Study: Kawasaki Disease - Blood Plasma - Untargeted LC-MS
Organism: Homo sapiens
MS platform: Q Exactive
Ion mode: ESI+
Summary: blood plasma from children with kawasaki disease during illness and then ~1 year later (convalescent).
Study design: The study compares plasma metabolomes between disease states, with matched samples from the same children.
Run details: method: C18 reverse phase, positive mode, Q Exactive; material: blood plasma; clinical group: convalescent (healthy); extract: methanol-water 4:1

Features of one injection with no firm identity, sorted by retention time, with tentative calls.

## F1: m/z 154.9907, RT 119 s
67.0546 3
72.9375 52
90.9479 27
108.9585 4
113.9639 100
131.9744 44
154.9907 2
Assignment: Likely inorganic or metal-containing ion. (p = 0.80)

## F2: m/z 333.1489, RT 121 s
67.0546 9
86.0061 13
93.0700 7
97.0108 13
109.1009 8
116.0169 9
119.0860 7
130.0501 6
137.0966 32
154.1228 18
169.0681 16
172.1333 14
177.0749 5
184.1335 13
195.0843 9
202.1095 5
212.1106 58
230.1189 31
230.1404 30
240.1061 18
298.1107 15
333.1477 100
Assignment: Ion C14H25N2O5S+, likely [M+H]+ of C14H24N2O5S; structure open. Likely class: Carboxylic acids and derivatives. (p = 0.88).
Possible structures for C14H24N2O5S [M+H]+ (probability): O=C(O)CCCCCCCC1NC(C(=O)NCC(=O)O)CS1 (in silico) 0.17; something else 0.83
Peak formulas, by exact mass: 333.1477 = C14H25N2O5S+ precursor; 298.1107 = C14H20NO4S+; 240.1061 = C12H18NO2S+; 230.1404 = C11H20NO4+; 230.1189 = C14H16NO2+; 212.1106 = C11H18NOS+; 195.0843 = C11H15OS+; 184.1335 = C10H18NO2+; 172.1333 = C9H18NO2+; 169.0681 = C9H13OS+; 154.1228 = C9H16NO+; 137.0966 = C9H13O+; 130.0501 = C5H8NO3+; 119.0860 = C9H11+; 116.0169 = C4H6NOS+; 109.1009 = C8H13+; 97.0108 = C5H5S+; 93.0700 = C7H9+; 86.0061 = C3H4NS+; 67.0546 = C5H7+

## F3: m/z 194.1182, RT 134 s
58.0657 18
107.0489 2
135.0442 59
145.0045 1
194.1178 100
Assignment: Tentatively (4-carboxyphenyl)methyl-trimethylazanium, C[N+](C)(C)Cc1ccc(C(=O)O)cc1 (C11H16NO2, [M]+). (p = 0.58).
Possible structures for C11H16NO2 [M]+ (probability): (4-carboxyphenyl)methyl-trimethylazanium, C[N+](C)(C)Cc1ccc(C(=O)O)cc1 0.58; (3-carboxyphenyl)methyl-trimethylazanium, C[N+](C)(C)Cc1cccc(C(=O)O)c1 0.06; something else 0.36
Peak formulas, by exact mass: 194.1178 = C11H16NO2+ precursor; 135.0442 = C8H7O2+; 58.0657 = C3H8N+

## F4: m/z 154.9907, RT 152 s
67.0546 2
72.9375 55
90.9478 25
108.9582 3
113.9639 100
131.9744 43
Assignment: Likely inorganic or metal-containing ion. (p = 0.80)

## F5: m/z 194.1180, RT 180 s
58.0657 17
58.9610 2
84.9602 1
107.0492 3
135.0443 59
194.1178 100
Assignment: Tentatively (4-carboxyphenyl)methyl-trimethylazanium, C[N+](C)(C)Cc1ccc(C(=O)O)cc1 (C11H16NO2, [M]+). (p = 0.58).
Possible structures for C11H16NO2 [M]+ (probability): (4-carboxyphenyl)methyl-trimethylazanium, C[N+](C)(C)Cc1ccc(C(=O)O)cc1 0.58; (3-carboxyphenyl)methyl-trimethylazanium, C[N+](C)(C)Cc1cccc(C(=O)O)c1 0.06; something else 0.36
Peak formulas, by exact mass: 194.1178 = C11H16NO2+ precursor; 135.0443 = C8H7O2+; 107.0492 = C7H7O+; 58.0657 = C3H8N+

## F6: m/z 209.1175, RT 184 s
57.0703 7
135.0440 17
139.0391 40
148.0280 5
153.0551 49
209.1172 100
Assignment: Ion C12H17O3+, likely [M+H]+ of C12H16O3; structure open. (p = 0.73).
Peak formulas, by exact mass: 209.1172 = C12H17O3+ precursor; 153.0551 = C8H9O3+; 139.0391 = C7H7O3+; 135.0440 = C8H7O2+; 57.0703 = C4H9+

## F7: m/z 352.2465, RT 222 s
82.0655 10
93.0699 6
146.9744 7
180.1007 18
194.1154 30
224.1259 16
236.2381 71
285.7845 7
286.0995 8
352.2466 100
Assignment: Best ion formula, uncertain: C18H35NNaO4+. (p = 0.61).
Peak formulas, by exact mass: 352.2466 = C18H35NNaO4+ precursor; 236.2381 = C16H30N+; 224.1259 = C10H19NNaO3+; 194.1154 = C9H17NNaO2+; 180.1007 = C8H15NNaO2+; 93.0699 = C7H9+; 82.0655 = C5H8N+

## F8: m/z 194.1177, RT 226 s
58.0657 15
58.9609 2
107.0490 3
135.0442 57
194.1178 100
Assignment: Tentatively (4-carboxyphenyl)methyl-trimethylazanium, C[N+](C)(C)Cc1ccc(C(=O)O)cc1 (C11H16NO2, [M]+). (p = 0.58).
Possible structures for C11H16NO2 [M]+ (probability): (4-carboxyphenyl)methyl-trimethylazanium, C[N+](C)(C)Cc1ccc(C(=O)O)cc1 0.58; (3-carboxyphenyl)methyl-trimethylazanium, C[N+](C)(C)Cc1cccc(C(=O)O)c1 0.06; something else 0.36
Peak formulas, by exact mass: 194.1178 = C11H16NO2+ precursor; 135.0442 = C8H7O2+; 107.0490 = C7H7O+; 58.0657 = C3H8N+

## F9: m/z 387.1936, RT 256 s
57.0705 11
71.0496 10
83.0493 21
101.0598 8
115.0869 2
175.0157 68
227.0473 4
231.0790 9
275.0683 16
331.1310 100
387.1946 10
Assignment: Best ion formula, uncertain: C21H27N2O5+. (p = 0.75).
Peak formulas, by exact mass: 387.1946 = C21H27N2O5+ precursor; 331.1310 = C17H19N2O5+; 275.0683 = C13H11N2O5+; 101.0598 = C5H9O2+; 83.0493 = C5H7O+; 71.0496 = C4H7O+; 57.0705 = C4H9+

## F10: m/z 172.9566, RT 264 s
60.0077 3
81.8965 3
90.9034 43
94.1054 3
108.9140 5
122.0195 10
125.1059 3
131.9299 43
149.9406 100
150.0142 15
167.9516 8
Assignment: Likely inorganic or metal-containing ion. (p = 0.80)

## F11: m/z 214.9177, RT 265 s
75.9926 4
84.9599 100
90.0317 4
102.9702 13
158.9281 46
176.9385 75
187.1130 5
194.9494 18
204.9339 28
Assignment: Likely inorganic or metal-containing ion. (p = 0.80)

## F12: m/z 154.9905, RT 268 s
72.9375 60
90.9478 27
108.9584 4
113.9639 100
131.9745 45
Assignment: Likely inorganic or metal-containing ion. (p = 0.80)

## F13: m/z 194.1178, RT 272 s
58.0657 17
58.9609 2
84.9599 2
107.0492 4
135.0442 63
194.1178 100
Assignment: Tentatively (4-carboxyphenyl)methyl-trimethylazanium, C[N+](C)(C)Cc1ccc(C(=O)O)cc1 (C11H16NO2, [M]+). (p = 0.58).
Possible structures for C11H16NO2 [M]+ (probability): (4-carboxyphenyl)methyl-trimethylazanium, C[N+](C)(C)Cc1ccc(C(=O)O)cc1 0.58; (3-carboxyphenyl)methyl-trimethylazanium, C[N+](C)(C)Cc1cccc(C(=O)O)c1 0.06; something else 0.36
Peak formulas, by exact mass: 194.1178 = C11H16NO2+ precursor; 135.0442 = C8H7O2+; 107.0492 = C7H7O+; 58.0657 = C3H8N+

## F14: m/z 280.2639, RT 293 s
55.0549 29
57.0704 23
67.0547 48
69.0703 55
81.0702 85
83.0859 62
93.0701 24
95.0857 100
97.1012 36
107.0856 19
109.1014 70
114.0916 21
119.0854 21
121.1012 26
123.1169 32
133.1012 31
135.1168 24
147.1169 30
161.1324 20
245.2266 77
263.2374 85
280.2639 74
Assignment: A weak lead: FA 18:2 amide, C18H33NO, [M+H]+. (p = 0.66).
Peak formulas, by exact mass: 280.2639 = C18H34NO+ precursor; 263.2374 = C18H31O+; 245.2266 = C18H29+; 147.1169 = C11H15+; 135.1168 = C10H15+; 133.1012 = C10H13+; 123.1169 = C9H15+; 121.1012 = C9H13+; 119.0854 = C9H11+; 114.0916 = C6H12NO+; 109.1014 = C8H13+; 107.0856 = C8H11+; 97.1012 = C7H13+; 95.0857 = C7H11+; 93.0701 = C7H9+; 83.0859 = C6H11+; 81.0702 = C6H9+; 69.0703 = C5H9+; 67.0547 = C5H7+; 57.0704 = C4H9+; 55.0549 = C4H7+

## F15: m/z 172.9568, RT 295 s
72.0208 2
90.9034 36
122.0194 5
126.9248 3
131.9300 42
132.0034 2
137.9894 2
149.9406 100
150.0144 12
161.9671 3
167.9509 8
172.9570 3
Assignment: Likely inorganic or metal-containing ion. (p = 0.80)

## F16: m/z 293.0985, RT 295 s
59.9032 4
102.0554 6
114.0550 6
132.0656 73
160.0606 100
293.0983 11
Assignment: Tentatively EDTA, O=C(O)CN(CCN(CC(=O)O)CC(=O)O)CC(=O)O (C10H16N2O8, [M+H]+). Likely class: Carboxylic acids and derivatives. (p = 0.64).
Possible structures for C10H16N2O8 [M+H]+ (probability): EDTA, O=C(O)CN(CCN(CC(=O)O)CC(=O)O)CC(=O)O 0.64; something else 0.36
Peak formulas, by exact mass: 293.0983 = C10H17N2O8+ precursor; 160.0606 = C6H10NO4+; 132.0656 = C5H10NO3+; 114.0550 = C5H8NO2+; 102.0554 = C4H8NO2+

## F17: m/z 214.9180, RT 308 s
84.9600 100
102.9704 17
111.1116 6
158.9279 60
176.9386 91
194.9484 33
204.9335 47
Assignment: Likely inorganic or metal-containing ion. (p = 0.80)

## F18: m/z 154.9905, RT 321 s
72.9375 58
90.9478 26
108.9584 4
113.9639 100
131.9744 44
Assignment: Likely inorganic or metal-containing ion. (p = 0.80)

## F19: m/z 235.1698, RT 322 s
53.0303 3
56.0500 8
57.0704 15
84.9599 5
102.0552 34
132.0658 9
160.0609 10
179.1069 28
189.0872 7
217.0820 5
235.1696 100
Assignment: Ion C15H23O2+, likely [M+H]+ of C15H22O2; structure open.

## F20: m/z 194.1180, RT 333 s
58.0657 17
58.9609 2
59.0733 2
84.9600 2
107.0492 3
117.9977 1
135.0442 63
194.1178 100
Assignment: Tentatively (4-carboxyphenyl)methyl-trimethylazanium, C[N+](C)(C)Cc1ccc(C(=O)O)cc1 (C11H16NO2, [M]+). (p = 0.57).
Possible structures for C11H16NO2 [M]+ (probability): (4-carboxyphenyl)methyl-trimethylazanium, C[N+](C)(C)Cc1ccc(C(=O)O)cc1 0.57; (3-carboxyphenyl)methyl-trimethylazanium, C[N+](C)(C)Cc1cccc(C(=O)O)c1 0.06; something else 0.37
Peak formulas, by exact mass: 194.1178 = C11H16NO2+ precursor; 135.0442 = C8H7O2+; 107.0492 = C7H7O+; 58.0657 = C3H8N+

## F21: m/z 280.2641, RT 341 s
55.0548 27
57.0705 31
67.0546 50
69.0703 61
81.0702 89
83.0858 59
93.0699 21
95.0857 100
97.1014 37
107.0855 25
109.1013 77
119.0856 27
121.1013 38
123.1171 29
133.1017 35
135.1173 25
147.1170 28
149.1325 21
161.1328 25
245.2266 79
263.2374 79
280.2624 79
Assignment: A weak lead: FA 18:2 amide, C18H33NO, [M+H]+. (p = 0.66).
Peak formulas, by exact mass: 280.2624 = C18H34NO+ precursor; 263.2374 = C18H31O+; 245.2266 = C18H29+; 149.1325 = C11H17+; 147.1170 = C11H15+; 135.1173 = C10H15+; 133.1017 = C10H13+; 123.1171 = C9H15+; 121.1013 = C9H13+; 119.0856 = C9H11+; 109.1013 = C8H13+; 107.0855 = C8H11+; 97.1014 = C7H13+; 95.0857 = C7H11+; 93.0699 = C7H9+; 83.0858 = C6H11+; 81.0702 = C6H9+; 69.0703 = C5H9+; 67.0546 = C5H7+; 57.0705 = C4H9+; 55.0548 = C4H7+

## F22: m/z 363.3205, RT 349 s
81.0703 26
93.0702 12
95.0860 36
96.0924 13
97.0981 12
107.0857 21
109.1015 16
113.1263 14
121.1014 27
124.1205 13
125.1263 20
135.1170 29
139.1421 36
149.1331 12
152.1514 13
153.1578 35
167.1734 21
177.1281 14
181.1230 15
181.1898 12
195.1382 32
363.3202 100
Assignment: Small ions: 149.1331 C11H17+, 135.1170 C10H15+, 121.1014 C9H13+, 109.1015 C8H13+, 107.0857 C8H11+, 95.0860 C7H11+, 93.0702 C7H9+, 81.0703 C6H9+.
